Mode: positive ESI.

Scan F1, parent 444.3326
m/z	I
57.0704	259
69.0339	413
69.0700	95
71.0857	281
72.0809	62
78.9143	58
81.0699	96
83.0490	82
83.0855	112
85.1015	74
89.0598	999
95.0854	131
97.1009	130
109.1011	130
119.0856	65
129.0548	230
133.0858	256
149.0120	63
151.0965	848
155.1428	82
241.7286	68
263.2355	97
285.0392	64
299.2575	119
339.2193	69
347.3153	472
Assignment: Tentative formulas, best first: C24H46NO6+ (94% of fragment height). Under C24H46NO6+: assigned ions: 347.3153 C20H43O4+, 299.2575 C18H35O3+, 155.1428 C10H19O+, 151.0965 C6H15O4+, 129.0548 C6H9O3+, 119.0856 C9H11+, 109.1011 C8H13+, 97.1009 C7H13+, 95.0854 C7H11+, 85.1015 C6H13+, 83.0855 C6H11+, 83.0490 C5H7O+, 81.0699 C6H9+, 71.0857 C5H11+, 69.0700 C5H9+, 69.0339 C4H5O+, 57.0704 C4H9+. Retention time: 7.4 min.

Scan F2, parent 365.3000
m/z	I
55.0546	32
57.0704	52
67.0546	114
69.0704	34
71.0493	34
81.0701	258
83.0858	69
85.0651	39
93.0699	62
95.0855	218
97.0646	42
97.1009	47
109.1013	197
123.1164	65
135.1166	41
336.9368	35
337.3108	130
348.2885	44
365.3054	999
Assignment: Low-mass fragments fit 135.1166 C10H15+, 123.1164 C9H15+, 109.1013 C8H13+, 97.1009 C7H13+, 97.0646 C6H9O+, 95.0855 C7H11+, 93.0699 C7H9+, 85.0651 C5H9O+, 83.0858 C6H11+, 81.0701 C6H9+, 71.0493 C4H7O+, 69.0704 C5H9+, 67.0546 C5H7+, 57.0704 C4H9+, 55.0546 C4H7+. Tentative formulas, best first: C18H41N2O5+ (85% of fragment height). Retention time: 7.5 min.

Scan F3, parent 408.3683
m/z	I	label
51.0079	28
55.0546	36
57.0704	239	C4H9+
69.0340	54	C4H5O+
69.0703	45	C5H9+
71.0857	262	C5H11+
73.0282	37
73.0653	37
76.9453	33
81.0698	60	C6H9+
85.1012	152	C6H13+
89.0598	999
90.9767	29
95.0860	45	C7H11+
97.1010	41	C7H13+
108.0404	29
133.0858	371
151.0972	36
168.0209	36
177.1118	75
195.1221	355	C8H19O5+
327.2302	34
367.1880	76
383.2422	42
391.3388	185
Assignment: Tentatively 2-[2-[2-(2-tetradecoxyethoxy)ethoxy]ethoxy]ethanol, CCCCCCCCCCCCCCOCCOCCOCCOCCO or a related isomer (C22H46O5, [M+NH4]+). Likely class: Organooxygen compounds. (p = 0.52). Retention time: 7.5 min.
Candidates for C22H46O5 [M+NH4]+, with the chance of each: 2-[2-[2-(2-tetradecoxyethoxy)ethoxy]ethoxy]ethanol, CCCCCCCCCCCCCCOCCOCCOCCOCCO: 39%; something else: 61%

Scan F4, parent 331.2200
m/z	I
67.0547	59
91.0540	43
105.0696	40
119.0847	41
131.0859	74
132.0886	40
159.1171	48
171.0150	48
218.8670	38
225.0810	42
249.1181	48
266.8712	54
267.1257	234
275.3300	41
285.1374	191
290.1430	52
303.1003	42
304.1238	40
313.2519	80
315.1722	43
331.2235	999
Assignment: Low-mass fragments fit 159.1171 C12H15+, 131.0859 C10H11+, 105.0696 C8H9+, 91.0540 C7H7+, 67.0547 C5H7+. Often a marker: 91.0540 (benzyl or tropylium); isomers are possible. Retention time: 7.5 min.

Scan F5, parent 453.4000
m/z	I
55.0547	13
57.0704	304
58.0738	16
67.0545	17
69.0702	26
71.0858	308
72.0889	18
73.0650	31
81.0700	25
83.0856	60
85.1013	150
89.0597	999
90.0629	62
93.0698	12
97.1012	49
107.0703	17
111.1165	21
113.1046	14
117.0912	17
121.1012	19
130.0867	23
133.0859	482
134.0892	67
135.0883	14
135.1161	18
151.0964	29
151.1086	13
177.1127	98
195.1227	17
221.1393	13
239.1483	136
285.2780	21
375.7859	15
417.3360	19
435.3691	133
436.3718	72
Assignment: Low-mass fragments fit 133.0859 C6H13O3+, 89.0597 C4H9O2+, 85.1013 C6H13+, 83.0856 C6H11+, 71.0858 C5H11+, 57.0704 C4H9+. Often a marker: 133.0859 (polyethylene glycol unit), 89.0597 (polyethylene glycol unit); isomers are possible. Retention time: 7.6 min.

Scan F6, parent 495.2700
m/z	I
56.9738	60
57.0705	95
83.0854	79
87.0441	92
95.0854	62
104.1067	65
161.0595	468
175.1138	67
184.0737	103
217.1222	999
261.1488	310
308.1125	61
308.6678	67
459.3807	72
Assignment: Tentative formulas, best first: C25H39N2O8+ (80% of fragment height). Under C25H39N2O8+: assigned ions: 308.1125 C15H18NO6+, 261.1488 C16H21O3+, 217.1222 C14H17O2+, 161.0595 C10H9O2+, 104.1067 C5H14NO+, 95.0854 C7H11+, 87.0441 C4H7O2+, 83.0854 C6H11+, 57.0705 C4H9+. Retention time: 8.0 min.

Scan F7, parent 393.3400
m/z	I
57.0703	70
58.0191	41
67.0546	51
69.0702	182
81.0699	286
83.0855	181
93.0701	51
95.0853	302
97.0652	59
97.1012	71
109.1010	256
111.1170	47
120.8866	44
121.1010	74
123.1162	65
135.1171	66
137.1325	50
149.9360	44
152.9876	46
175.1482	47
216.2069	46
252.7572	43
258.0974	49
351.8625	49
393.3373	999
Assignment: Low-mass fragments fit 137.1325 C10H17+, 135.1171 C10H15+, 123.1162 C9H15+, 121.1010 C9H13+, 111.1170 C8H15+, 109.1010 C8H13+, 97.1012 C7H13+, 97.0652 C6H9O+, 95.0853 C7H11+, 93.0701 C7H9+, 83.0855 C6H11+, 81.0699 C6H9+, 69.0702 C5H9+, 67.0546 C5H7+, 57.0703 C4H9+. Retention time: 8.1 min.

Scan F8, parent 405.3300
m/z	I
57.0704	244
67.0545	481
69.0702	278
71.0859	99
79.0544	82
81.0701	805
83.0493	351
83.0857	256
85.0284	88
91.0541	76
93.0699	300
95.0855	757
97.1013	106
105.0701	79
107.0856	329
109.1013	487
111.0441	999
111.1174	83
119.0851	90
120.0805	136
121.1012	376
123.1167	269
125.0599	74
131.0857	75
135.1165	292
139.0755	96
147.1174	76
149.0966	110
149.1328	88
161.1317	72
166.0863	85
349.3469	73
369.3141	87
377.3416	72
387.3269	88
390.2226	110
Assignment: Low-mass fragments fit 149.1328 C11H17+, 149.0966 C10H13O+, 147.1174 C11H15+, 139.0755 C8H11O2+, 135.1165 C10H15+, 131.0857 C10H11+, 125.0599 C7H9O2+, 123.1167 C9H15+, 121.1012 C9H13+, 120.0805 C8H10N+, 119.0851 C9H11+, 111.1174 C8H15+, 111.0441 C6H7O2+, 109.1013 C8H13+, 107.0856 C8H11+, 105.0701 C8H9+, 97.1013 C7H13+, 95.0855 C7H11+, 93.0699 C7H9+, 91.0541 C7H7+, 85.0284 C4H5O2+, 83.0857 C6H11+, 83.0493 C5H7O+, 81.0701 C6H9+, 79.0544 C6H7+, 71.0859 C5H11+, 69.0702 C5H9+, 67.0545 C5H7+, 57.0704 C4H9+. Retention time: 8.2 min.

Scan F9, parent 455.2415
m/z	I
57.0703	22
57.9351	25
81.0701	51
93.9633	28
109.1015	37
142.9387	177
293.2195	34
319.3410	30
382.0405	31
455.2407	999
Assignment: Low-mass fragments fit 109.1015 C8H13+, 81.0701 C6H9+, 57.0703 C4H9+. Retention time: 8.3 min.

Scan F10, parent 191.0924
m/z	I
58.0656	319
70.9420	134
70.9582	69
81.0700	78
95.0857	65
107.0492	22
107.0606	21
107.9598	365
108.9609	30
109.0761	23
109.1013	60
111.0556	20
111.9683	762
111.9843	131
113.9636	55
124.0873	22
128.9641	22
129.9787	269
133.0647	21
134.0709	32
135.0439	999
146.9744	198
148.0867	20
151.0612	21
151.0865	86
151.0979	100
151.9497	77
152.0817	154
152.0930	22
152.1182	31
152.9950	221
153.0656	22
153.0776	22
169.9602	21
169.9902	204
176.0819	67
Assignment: Low-mass fragments fit 151.0979 C7H11N4+, 81.0700 C6H9+, 58.0656 C3H8N+. Retention time: 8.3 min.

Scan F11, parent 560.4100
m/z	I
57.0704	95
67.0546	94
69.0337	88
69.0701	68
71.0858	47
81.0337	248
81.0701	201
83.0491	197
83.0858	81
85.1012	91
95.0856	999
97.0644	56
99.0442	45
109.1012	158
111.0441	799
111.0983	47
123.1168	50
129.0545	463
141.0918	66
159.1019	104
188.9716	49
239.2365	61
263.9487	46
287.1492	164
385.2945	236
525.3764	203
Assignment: Low-mass fragments fit 159.1019 C8H15O3+, 129.0545 C6H9O3+, 123.1168 C9H15+, 111.0441 C6H7O2+, 109.1012 C8H13+, 97.0644 C6H9O+, 95.0856 C7H11+, 85.1012 C6H13+, 83.0858 C6H11+, 83.0491 C5H7O+, 81.0701 C6H9+, 81.0337 C5H5O+, 69.0701 C5H9+, 69.0337 C4H5O+, 67.0546 C5H7+, 57.0704 C4H9+. Retention time: 8.4 min.

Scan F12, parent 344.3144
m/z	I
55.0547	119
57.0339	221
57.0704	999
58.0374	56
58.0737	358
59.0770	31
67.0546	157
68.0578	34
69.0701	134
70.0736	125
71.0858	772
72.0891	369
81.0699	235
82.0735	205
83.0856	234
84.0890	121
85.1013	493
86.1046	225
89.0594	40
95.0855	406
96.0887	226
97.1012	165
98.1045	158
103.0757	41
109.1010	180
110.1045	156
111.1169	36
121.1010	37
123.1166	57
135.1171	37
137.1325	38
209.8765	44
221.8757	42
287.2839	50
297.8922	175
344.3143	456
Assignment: Low-mass fragments fit 123.1166 C9H15+, 109.1010 C8H13+, 97.1012 C7H13+, 95.0855 C7H11+, 85.1013 C6H13+, 83.0856 C6H11+, 81.0699 C6H9+, 71.0858 C5H11+, 69.0701 C5H9+, 67.0546 C5H7+, 57.0704 C4H9+, 57.0339 C3H5O+, 55.0547 C4H7+. Tentative formulas, best first: C20H42NO3+ (60% of fragment height). Retention time: 8.5 min.

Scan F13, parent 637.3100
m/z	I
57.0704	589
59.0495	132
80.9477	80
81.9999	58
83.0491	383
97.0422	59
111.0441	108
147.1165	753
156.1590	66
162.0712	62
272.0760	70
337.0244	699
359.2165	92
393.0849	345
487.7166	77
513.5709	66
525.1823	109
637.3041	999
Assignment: Low-mass fragments fit 147.1165 C11H15+, 111.0441 C6H7O2+, 83.0491 C5H7O+, 59.0495 C3H7O+, 57.0704 C4H9+. Retention time: 8.7 min.

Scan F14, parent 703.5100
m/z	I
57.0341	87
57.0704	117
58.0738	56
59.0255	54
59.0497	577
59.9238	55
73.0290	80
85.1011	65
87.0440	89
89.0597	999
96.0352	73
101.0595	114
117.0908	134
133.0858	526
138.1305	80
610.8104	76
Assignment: Low-mass fragments fit 133.0858 C6H13O3+, 117.0908 C6H13O2+, 101.0595 C5H9O2+, 89.0597 C4H9O2+, 87.0440 C4H7O2+, 85.1011 C6H13+, 73.0290 C3H5O2+, 59.0497 C3H7O+, 57.0704 C4H9+, 57.0341 C3H5O+. Often a marker: 133.0858 (polyethylene glycol unit), 89.0597 (polyethylene glycol unit); isomers are possible. Retention time: 8.8 min.

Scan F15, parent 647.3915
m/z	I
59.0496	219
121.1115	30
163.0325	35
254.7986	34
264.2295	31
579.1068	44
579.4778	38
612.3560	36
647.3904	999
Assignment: Precursor loses H2O + NH3 to 612.3560. Low-mass fragments fit 59.0496 C3H7O+. Retention time: 9.4 min.

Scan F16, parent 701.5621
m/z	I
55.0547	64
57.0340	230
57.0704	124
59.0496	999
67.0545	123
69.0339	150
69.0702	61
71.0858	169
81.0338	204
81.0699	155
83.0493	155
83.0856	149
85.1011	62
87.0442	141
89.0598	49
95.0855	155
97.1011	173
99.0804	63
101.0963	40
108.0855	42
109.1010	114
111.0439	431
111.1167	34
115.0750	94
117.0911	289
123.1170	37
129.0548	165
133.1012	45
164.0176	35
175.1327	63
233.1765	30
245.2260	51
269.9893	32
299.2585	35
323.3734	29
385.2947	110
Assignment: Low-mass fragments fit 129.0548 C6H9O3+, 117.0911 C6H13O2+, 115.0750 C6H11O2+, 111.0439 C6H7O2+, 109.1010 C8H13+, 99.0804 C6H11O+, 97.1011 C7H13+, 95.0855 C7H11+, 87.0442 C4H7O2+, 85.1011 C6H13+, 83.0856 C6H11+, 83.0493 C5H7O+, 81.0699 C6H9+, 81.0338 C5H5O+, 71.0858 C5H11+, 69.0702 C5H9+, 69.0339 C4H5O+, 67.0545 C5H7+, 59.0496 C3H7O+, 57.0704 C4H9+, 57.0340 C3H5O+, 55.0547 C4H7+. Tentative formulas, best first: C44H78O4P+ (96% of fragment height). Retention time: 9.5 min.

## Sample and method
Organism: Mus musculus
MS platform: Q Exactive
Preparation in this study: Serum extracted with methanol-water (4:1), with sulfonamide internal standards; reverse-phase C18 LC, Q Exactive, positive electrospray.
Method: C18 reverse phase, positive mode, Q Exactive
Strain: C57BL/6N
Material: serum
Extract: methanol-water (4:1)
Treatment: sleep deprivation
Dataset: ONR Primary - plasma
MassIVE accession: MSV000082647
